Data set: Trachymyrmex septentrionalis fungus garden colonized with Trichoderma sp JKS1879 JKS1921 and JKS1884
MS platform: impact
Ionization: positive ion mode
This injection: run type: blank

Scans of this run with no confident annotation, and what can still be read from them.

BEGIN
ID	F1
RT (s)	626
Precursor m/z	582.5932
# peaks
125.1559: 26
254.2455: 21
268.3029: 23
281.2930: 225
282.2792: 999 [C18H36NO+]
283.2826: 267
284.2909: 28
285.2823: 26
299.3065: 344 [C18H39N2O+]
300.3103: 100
300.3283: 89 [C19H42NO+]
301.3339: 40
324.3654: 24
331.2433: 20
537.5244: 82
562.6326: 33
579.6221: 91
579.6694: 26
580.5861: 29
580.6377: 201
END
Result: Tentatively N-[2-(hexadecanoylamino)ethyl]octadecanamide, CCCCCCCCCCCCCCCCCC(=O)NCCNC(=O)CCCCCCCCCCCCCCC or a related isomer (C36H72N2O2, [M+NH4]+). This scan alone may not settle the call. Confidence 0.67.
Chance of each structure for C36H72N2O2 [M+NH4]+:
- N-[2-(hexadecanoylamino)ethyl]octadecanamide, CCCCCCCCCCCCCCCCCC(=O)NCCNC(=O)CCCCCCCCCCCCCCC, p=67%
- not listed, p=33%

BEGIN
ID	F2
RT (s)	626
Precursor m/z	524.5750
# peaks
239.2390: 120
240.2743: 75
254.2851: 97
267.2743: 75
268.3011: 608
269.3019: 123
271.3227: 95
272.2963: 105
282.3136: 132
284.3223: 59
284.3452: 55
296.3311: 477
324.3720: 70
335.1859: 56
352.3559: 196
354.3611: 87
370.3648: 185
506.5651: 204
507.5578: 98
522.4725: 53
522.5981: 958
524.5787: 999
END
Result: Likely formula C35H73NO ([M+H]+, ion C35H74NO+).

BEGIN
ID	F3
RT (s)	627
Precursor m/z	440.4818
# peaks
102.0973: 55
107.9698: 54
156.1814: 62
166.0992: 53
222.1554: 56
235.0044: 68
242.0484: 67
272.3010: 63
279.1979: 67
282.3158: 999 [C19H40N+]
283.3239: 133
328.3622: 166
338.3828: 173
352.3834: 87
398.9909: 65
438.5107: 160
END
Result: Ion formula probably C29H62NO+. Confidence 0.81.

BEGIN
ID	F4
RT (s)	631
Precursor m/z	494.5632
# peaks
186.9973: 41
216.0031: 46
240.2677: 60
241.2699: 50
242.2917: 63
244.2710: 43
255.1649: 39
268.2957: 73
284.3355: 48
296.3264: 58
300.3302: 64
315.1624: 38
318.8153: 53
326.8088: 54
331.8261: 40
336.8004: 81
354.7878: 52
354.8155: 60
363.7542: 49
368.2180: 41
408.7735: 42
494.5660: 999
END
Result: Ion formula probably C34H72N+. This scan alone may not settle the call.

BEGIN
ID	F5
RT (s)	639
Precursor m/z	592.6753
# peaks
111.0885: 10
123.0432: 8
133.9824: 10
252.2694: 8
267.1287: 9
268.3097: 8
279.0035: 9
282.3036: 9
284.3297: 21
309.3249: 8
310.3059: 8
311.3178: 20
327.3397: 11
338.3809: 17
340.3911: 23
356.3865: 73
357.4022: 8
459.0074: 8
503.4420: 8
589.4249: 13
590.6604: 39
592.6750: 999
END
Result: Ion formula C41H86N+; adduct and structure open. This scan alone may not settle the call.

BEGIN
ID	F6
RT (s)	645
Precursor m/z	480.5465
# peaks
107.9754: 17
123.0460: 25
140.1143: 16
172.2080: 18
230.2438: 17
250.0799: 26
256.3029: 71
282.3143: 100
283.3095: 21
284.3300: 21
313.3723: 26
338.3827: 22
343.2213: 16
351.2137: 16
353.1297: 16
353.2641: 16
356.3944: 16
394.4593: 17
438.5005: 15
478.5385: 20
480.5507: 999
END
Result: Ion formula probably C33H70N+. This scan alone may not settle the call.

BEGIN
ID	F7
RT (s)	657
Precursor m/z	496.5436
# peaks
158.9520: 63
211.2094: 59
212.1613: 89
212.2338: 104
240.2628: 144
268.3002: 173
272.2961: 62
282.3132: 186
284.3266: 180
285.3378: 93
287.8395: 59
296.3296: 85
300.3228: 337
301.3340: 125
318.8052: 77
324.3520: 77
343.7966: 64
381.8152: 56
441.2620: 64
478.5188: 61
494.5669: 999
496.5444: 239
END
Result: Ion formula probably C33H70NO+. This scan alone may not settle the call. Some main peaks are unassigned, so the spectrum may be mixed.

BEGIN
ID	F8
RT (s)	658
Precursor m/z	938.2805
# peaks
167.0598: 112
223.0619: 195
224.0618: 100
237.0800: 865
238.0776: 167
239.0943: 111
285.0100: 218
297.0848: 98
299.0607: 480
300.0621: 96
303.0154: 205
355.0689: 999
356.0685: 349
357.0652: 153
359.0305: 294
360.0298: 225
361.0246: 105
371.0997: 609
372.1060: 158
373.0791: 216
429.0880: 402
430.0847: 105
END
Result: Likely siloxane background ion. Confidence 0.95.

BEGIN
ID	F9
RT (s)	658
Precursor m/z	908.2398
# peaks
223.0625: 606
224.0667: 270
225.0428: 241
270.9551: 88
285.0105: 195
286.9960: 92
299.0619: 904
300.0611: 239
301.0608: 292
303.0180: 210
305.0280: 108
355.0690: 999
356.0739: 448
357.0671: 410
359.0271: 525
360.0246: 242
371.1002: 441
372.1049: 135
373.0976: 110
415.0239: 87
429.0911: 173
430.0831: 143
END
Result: Likely siloxane background ion. Confidence 0.95.

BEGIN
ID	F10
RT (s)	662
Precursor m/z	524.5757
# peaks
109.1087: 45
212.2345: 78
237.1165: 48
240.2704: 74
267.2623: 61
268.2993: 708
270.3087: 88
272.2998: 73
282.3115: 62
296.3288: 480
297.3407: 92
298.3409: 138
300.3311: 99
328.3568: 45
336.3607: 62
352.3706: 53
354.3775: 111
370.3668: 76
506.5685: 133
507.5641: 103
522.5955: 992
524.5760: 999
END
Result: Likely formula C35H73NO ([M+H]+, ion C35H74NO+).

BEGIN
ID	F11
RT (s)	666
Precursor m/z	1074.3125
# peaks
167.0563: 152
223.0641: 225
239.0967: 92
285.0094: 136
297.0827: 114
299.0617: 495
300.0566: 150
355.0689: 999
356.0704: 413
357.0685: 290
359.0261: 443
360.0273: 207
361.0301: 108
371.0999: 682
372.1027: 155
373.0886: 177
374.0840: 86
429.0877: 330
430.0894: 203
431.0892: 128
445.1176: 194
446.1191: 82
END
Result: Likely siloxane background ion. Confidence 0.95.

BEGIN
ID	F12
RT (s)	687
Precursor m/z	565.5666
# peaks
281.2968: 221 [C18H37N2+]
282.2806: 999 [C18H36NO+]
283.2808: 209
284.2843: 29
284.3337: 22
299.3044: 184
300.2993: 47
309.3285: 183 [C20H41N2+]
310.3101: 943 [C20H40NO+]
311.3154: 223
327.3390: 192 [C20H43N2O+]
328.3501: 39
565.5681: 37 [C36H73N2O2+ (precursor)]
END
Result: [M+H]+ of C36H72N2O2; probably N-[2-(hexadecanoylamino)ethyl]octadecanamide, CCCCCCCCCCCCCCCCCC(=O)NCCNC(=O)CCCCCCCCCCCCCCC or a near isomer. Class: Fatty Acyls. Confidence 0.73.
Chance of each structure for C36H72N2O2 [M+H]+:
- N-[2-(hexadecanoylamino)ethyl]octadecanamide, CCCCCCCCCCCCCCCCCC(=O)NCCNC(=O)CCCCCCCCCCCCCCC, p=73%
- not listed, p=27%

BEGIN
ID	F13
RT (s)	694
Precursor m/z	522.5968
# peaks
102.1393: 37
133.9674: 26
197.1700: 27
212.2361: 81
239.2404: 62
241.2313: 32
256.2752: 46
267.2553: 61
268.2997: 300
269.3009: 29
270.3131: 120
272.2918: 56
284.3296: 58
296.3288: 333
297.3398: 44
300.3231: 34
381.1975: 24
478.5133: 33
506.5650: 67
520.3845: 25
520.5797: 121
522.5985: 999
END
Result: Ion formula probably C36H76N+.

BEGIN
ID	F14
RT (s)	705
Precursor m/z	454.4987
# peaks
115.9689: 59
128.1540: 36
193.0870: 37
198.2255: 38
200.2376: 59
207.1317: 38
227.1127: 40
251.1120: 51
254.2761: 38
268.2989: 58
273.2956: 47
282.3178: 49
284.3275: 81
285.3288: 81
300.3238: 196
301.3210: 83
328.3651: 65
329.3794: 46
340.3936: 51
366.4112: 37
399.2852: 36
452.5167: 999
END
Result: Ion formula probably C30H64NO+. This scan alone may not settle the call. Some main peaks are unassigned, so the spectrum may be mixed.

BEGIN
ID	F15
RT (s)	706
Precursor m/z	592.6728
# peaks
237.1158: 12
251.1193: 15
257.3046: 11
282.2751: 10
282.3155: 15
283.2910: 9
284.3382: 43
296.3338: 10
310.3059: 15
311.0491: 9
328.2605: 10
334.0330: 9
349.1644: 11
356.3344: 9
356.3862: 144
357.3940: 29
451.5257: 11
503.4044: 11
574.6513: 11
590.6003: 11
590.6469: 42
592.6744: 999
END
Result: Ion formula probably C41H86N+. This scan alone may not settle the call.

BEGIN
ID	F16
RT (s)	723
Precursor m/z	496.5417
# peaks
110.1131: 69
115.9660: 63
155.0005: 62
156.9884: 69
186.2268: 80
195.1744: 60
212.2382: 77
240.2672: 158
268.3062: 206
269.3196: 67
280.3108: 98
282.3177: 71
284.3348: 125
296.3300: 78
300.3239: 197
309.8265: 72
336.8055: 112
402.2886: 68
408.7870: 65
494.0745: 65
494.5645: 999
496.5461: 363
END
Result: Ion formula probably C33H70NO+. This scan alone may not settle the call.

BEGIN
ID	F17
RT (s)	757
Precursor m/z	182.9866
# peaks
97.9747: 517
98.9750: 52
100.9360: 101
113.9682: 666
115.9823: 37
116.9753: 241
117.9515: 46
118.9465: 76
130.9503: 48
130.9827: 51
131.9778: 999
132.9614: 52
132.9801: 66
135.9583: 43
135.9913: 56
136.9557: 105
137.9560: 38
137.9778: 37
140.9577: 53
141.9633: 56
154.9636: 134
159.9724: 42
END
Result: Likely inorganic or metal-containing ion. Confidence 0.80.
